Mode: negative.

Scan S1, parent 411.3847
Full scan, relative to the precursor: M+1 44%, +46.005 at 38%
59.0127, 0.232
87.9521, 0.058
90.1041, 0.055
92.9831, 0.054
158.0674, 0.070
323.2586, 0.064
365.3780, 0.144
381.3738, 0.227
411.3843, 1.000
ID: Precursor loses CH2O to 381.3738, CH2O2 to 365.3780. No confident formula. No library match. RT 15.2 min. CE 30.

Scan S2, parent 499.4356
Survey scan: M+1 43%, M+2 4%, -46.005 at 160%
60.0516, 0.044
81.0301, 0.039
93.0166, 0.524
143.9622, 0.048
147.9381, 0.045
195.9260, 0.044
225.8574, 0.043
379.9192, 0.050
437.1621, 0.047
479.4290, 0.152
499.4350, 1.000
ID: Ion formula probably C30H59O5-. This ion alone may not settle the call. RT 15.2 min. CE 30.

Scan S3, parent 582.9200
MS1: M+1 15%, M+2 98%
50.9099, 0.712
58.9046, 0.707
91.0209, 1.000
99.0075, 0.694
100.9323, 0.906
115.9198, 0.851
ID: Likely inorganic or metal-containing ion. Estimated probability 0.65. RT 15.2 min. CE 30.

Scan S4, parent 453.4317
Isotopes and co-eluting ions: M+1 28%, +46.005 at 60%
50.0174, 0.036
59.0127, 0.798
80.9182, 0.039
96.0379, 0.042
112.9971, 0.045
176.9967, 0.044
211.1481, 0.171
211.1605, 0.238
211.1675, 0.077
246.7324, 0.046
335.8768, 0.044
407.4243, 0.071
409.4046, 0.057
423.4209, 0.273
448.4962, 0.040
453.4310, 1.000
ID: The ion is C29H57O3-. RT 15.2 min. CE 30.

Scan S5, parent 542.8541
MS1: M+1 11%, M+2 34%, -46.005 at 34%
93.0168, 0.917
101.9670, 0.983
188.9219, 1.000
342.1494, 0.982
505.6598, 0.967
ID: Likely inorganic or metal-containing ion. Estimated probability 0.65. RT 15.2 min. CE 30.

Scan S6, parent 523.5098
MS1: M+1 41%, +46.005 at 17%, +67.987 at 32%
59.0127, 0.884
61.9873, 0.096
87.0441, 0.117 = C4H7O2-
266.7875, 0.085
478.4728, 0.105
479.4819, 0.374 = C32H63O2-
493.4983, 0.615 = C33H65O2-
523.5100, 1.000 = precursor
ID: The ion is C34H67O3-. Estimated probability 0.97. RT 15.2 min. CE 30.

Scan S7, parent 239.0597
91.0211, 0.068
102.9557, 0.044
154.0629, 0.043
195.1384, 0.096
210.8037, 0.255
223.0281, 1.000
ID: Ranked ion formulas (unconfirmed): C8H15O6S- (score 0.53, explains 39%). If right, neutral C8H16O6S, [M-H]-. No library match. RT 15.2 min. CE 30.

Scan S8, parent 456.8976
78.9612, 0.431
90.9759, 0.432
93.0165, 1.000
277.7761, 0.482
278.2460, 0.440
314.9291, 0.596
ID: Likely inorganic or metal-containing ion. Estimated probability 0.65. The spectrum may be mixed. RT 15.2 min. CE 30.

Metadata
MS platform: Thermo Q Exactive HF-X Orbitrap
Run type: pooled QC
Method: reversed phase C30, polarity switching
Sample: sec fraction: QC Pool; chromatography: Reversed phase; Thermo Accucore C30 (150 x 2.1 mm, 2.6 µm); material: Blood (plasma); sample source: Plasma VLDL Fraction
Data set: Lipidomics characterization from plasma VLDL fractions isolated from human PNPLA3 wild type and human PNPLA3(I148M) knock in mice.
Accession: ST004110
